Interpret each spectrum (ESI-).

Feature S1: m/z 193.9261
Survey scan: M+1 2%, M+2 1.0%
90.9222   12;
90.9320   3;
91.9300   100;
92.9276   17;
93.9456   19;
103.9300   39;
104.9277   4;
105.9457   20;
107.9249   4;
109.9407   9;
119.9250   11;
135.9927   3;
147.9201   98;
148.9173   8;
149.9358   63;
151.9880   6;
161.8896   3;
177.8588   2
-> Likely inorganic or metal-containing ion. Confidence 0.80. Elutes at 22.0 min. Energy setting: 21.5.

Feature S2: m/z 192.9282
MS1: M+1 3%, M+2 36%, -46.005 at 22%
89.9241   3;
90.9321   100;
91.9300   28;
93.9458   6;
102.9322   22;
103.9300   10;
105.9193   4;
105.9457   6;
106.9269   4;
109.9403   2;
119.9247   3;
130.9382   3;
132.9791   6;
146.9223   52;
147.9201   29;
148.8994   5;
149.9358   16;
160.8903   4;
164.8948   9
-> Likely inorganic or metal-containing ion. Confidence 0.80. Elutes at 22.0 min. Energy setting: 21.5.

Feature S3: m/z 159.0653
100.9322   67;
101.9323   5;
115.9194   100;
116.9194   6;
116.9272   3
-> Likely inorganic or metal-containing ion. Confidence 0.80. The spectrum may be mixed. Elutes at 22.0 min. Energy setting: 21.5.

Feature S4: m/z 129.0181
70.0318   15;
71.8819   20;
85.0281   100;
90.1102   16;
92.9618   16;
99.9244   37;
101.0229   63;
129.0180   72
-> Likely inorganic or metal-containing ion. A better scan would help confirm this. Confidence 0.78. The spectrum may be mixed. Elutes at 22.0 min. Energy setting: 21.5.

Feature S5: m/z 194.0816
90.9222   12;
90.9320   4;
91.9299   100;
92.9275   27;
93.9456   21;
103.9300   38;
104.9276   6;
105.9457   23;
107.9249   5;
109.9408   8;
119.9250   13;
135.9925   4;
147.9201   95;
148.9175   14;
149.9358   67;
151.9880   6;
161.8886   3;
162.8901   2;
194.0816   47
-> Likely inorganic or metal-containing ion. Confidence 0.80. The spectrum may be mixed. Elutes at 22.0 min. Energy setting: 21.5.

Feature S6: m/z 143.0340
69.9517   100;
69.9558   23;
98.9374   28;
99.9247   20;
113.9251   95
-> Likely inorganic or metal-containing ion. A better scan would help confirm this. Confidence 0.78. The spectrum may be mixed. Elutes at 22.0 min. Energy setting: 21.5.

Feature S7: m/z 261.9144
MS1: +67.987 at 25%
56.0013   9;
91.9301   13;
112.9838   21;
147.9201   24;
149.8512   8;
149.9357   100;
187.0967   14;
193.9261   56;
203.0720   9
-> Likely inorganic or metal-containing ion. Confidence 0.80. Elutes at 22.0 min. Energy setting: 21.5.

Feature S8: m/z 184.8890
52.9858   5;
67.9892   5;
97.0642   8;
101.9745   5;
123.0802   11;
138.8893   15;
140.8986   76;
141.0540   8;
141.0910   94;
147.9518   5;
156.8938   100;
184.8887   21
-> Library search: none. Formula: undetermined. Precursor loses CO to 156.8938, CO2 to 140.8986. The spectrum may be mixed. Elutes at 22.0 min. Energy setting: 21.5.

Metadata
Organism: Solanum lycopersicum
Acquired on: Thermo Q Exactive Plus Orbitrap
Sample: extract: isopropanol/chloroform/methanol lipid extraction; treatment: hypoxia (48 h waterlogging); method: C30 reversed phase, negative mode; material: roots; strain: Moneymaker
Title: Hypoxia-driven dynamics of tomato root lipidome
